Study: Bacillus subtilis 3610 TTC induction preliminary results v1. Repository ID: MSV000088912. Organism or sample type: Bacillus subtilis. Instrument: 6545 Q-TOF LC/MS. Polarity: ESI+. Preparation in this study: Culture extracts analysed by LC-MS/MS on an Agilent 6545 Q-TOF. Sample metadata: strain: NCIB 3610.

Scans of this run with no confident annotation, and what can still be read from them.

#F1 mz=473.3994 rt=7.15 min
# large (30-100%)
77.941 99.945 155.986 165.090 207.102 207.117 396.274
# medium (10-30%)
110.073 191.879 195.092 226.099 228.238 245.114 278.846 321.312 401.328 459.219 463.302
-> alpha-TOCHOPHERYL ACETATE, CC(=O)Oc1c(C)c(C)c2c(c1C)CCC(C)(CCCC(C)CCCC(C)CCCC(C)C)O2 or a close isomer (C31H52O3, [M+H]+). Some main peaks are unassigned, so the spectrum may be mixed.

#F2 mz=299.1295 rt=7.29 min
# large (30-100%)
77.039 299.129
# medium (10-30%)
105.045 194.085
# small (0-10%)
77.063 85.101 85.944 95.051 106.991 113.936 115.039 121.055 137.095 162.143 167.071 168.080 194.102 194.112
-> Tentatively Triphenyltetrazolium, c1ccc(-c2nn(-c3ccccc3)[n+](-c3ccccc3)n2)cc1 (C19H15N4, [M]+).
Peak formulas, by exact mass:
- 299.129 C19H15N4+ precursor
- 194.085 C13H10N2+•
- 105.045 C6H5N2+
- 77.039 C6H5+
Structure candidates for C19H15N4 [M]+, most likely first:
- Triphenyltetrazolium, c1ccc(-c2nn(-c3ccccc3)[n+](-c3ccccc3)n2)cc1: 0.66
- 1,3,5-triphenyltetrazol-1-ium, c1ccc(-c2nn(-c3ccccc3)n[n+]2-c2ccccc2)cc1: 0.03
- none of these: 0.31

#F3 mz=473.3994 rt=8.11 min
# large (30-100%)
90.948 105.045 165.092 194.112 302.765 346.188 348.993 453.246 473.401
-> Best ion formula, uncertain: C31H53O3+. Some main peaks are unassigned, so the spectrum may be mixed.

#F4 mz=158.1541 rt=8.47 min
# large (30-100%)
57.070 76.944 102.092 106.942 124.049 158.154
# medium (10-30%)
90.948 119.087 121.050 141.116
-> Likely formula C9H19NO ([M+H]+, ion C9H20NO+).

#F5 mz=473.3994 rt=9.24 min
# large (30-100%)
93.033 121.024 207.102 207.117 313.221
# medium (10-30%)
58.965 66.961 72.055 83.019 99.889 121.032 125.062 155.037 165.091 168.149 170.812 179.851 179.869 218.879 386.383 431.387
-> Tentatively alpha-TOCHOPHERYL ACETATE, CC(=O)Oc1c(C)c(C)c2c(c1C)CCC(C)(CCCC(C)CCCC(C)CCCC(C)C)O2 or a related isomer (C31H52O3, [M+H]+). Some main peaks are unassigned, so the spectrum may be mixed.

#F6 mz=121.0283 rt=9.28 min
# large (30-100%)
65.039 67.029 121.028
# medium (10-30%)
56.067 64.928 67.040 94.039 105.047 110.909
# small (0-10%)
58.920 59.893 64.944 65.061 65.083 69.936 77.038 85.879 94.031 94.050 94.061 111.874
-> Best ion formula, uncertain: C7H5O2+.

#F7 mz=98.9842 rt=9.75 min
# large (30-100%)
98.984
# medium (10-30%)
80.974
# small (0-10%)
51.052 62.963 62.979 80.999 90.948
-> Likely inorganic or metal-containing ion.

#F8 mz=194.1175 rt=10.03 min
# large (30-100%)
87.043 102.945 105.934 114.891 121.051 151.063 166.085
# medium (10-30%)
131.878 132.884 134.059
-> Tentatively Ethyl 4-(dimethylamino)benzoate, CCOC(=O)c1ccc(N(C)C)cc1 (C11H15NO2, [M+H]+).
Peak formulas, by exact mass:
- 166.085 C9H12NO2+
- 151.063 C8H9NO2+•
- 134.059 C8H8NO+
- 87.043 C4H7O2+
Structure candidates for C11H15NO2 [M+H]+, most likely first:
- Ethyl 4-(dimethylamino)benzoate, CCOC(=O)c1ccc(N(C)C)cc1: 0.51
- none of these: 0.49

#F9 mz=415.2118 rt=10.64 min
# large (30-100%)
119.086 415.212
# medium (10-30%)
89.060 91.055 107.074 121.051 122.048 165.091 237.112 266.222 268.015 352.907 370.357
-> Best ion formula, uncertain: C24H31O6+. A better scan would help confirm this.
Peak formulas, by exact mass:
- 415.212 C24H31O6+ precursor
- 237.112 C13H17O4+
- 165.091 C10H13O2+
- 119.086 C9H11+
- 91.055 C7H7+
Structure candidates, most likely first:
- Dimethyldibenzylidene sorbitol, Cc1ccc(C2OC3COC(c4ccc(C)c(C)c4)OC3C(C(O)CO)O2)cc1C as [M+H]+: 0.13
- CCc1ccc(C2OC3COC(c4ccc(CC)cc4)OC3C(C(O)CO)O2)cc1 as [M+H]+: 0.10
- Schizandrin, COc1cc2c(c(OC)c1OC)-c1c(cc(OC)c(OC)c1OC)CC(C)(O)C(C)C2 as [M+H-H2O]+: 0.04
- none of these: 0.73

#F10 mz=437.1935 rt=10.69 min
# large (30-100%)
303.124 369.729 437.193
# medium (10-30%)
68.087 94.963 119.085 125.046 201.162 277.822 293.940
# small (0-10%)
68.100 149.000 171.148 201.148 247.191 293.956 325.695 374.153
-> Best ion formula, uncertain: C24H30NaO6+. A better scan would help confirm this.

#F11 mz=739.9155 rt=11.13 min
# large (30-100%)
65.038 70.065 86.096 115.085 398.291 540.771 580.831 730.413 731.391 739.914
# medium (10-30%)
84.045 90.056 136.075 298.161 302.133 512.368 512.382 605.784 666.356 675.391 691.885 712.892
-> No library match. No formula scored well.

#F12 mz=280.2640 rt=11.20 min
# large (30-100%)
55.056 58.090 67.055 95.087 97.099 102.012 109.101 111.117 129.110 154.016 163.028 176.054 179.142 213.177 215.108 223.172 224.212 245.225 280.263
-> Best ion formula, uncertain: C18H34NO+. Some main peaks are unassigned, so the spectrum may be mixed.

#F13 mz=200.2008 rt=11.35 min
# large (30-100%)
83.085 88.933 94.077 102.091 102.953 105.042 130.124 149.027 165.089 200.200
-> Likely formula C12H25NO ([M+H]+, ion C12H26NO+). Some main peaks are unassigned, so the spectrum may be mixed.

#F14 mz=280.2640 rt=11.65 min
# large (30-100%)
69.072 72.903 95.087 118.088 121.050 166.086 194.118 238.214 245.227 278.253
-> Best ion formula, uncertain: C18H34NO+. Some main peaks are unassigned, so the spectrum may be mixed.

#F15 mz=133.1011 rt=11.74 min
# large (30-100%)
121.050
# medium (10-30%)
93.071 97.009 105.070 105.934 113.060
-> Ion formula C10H13+; adduct and structure open. Some main peaks are unassigned, so the spectrum may be mixed.

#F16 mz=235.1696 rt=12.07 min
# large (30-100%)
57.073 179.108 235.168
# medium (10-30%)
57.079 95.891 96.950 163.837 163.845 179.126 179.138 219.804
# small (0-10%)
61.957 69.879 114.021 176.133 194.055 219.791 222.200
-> Likely formula C15H22O2 ([M+H]+, ion C15H23O2+). Some main peaks are unassigned, so the spectrum may be mixed.

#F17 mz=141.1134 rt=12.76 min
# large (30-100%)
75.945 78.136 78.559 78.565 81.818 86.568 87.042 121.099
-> Likely formula C6H12N4 ([M+H]+, ion C6H13N4+). Some main peaks are unassigned, so the spectrum may be mixed.

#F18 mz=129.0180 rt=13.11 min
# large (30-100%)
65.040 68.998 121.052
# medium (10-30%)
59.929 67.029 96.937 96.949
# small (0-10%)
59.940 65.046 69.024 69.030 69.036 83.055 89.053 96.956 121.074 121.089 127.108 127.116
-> Best ion formula, uncertain: C5H5O4+.

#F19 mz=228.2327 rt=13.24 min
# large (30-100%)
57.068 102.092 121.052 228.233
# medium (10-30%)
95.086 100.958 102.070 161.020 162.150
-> Tentatively Tetradecanamide, CCCCCCCCCCCCCC(N)=O or a related isomer (C14H29NO, [M+H]+).

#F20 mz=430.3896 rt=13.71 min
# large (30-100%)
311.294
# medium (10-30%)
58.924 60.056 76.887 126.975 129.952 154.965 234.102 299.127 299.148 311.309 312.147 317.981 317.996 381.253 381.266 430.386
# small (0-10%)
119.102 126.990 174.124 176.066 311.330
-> Best ion formula, uncertain: C25H52NO4+. Some main peaks are unassigned, so the spectrum may be mixed.

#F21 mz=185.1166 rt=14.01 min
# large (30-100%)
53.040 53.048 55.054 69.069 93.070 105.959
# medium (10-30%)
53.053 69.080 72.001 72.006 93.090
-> Ion formula C10H17O3+; adduct and structure open. A better scan would help confirm this. Some main peaks are unassigned, so the spectrum may be mixed.

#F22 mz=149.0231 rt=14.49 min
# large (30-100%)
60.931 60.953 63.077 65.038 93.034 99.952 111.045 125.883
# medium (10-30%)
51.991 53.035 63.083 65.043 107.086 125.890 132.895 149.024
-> Ion formula C8H5O3+; adduct and structure open. Some main peaks are unassigned, so the spectrum may be mixed.
